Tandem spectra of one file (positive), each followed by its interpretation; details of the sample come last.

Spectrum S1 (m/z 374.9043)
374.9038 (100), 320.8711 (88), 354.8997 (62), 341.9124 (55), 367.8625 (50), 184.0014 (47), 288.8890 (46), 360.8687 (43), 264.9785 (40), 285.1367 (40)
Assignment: Precursor loses HF to 354.8997, 3 H2O to 320.8711. Retention 1.3 min.

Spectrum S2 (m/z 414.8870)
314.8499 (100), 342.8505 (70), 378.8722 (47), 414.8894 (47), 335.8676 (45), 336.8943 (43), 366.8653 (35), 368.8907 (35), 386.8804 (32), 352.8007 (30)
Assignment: Not annotated. Retention 2.4 min.

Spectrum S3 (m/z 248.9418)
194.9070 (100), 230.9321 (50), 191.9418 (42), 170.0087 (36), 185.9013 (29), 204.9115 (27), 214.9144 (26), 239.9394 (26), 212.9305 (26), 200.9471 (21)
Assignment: Precursor loses H2O to 230.9321. Retention 3.3 min.

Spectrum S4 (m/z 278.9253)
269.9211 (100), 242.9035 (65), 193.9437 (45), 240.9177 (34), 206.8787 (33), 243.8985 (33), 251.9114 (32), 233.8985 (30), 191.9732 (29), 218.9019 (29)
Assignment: Precursor loses 2 H2O to 242.9035, C2H4O2 to 218.9019. Retention 4.8 min.

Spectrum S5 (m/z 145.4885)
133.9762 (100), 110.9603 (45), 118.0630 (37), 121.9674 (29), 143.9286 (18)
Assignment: Reads as inorganic or metal-containing ion. A better scan would help confirm this. (p = 0.68). Retention 6.8 min.

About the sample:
Acquired on: maXis
Run details: run type: blank; method: C18 reverse phase, ESI positive, maXis
Data set: Shiseido skin samples
Keywords: skin, beauty products
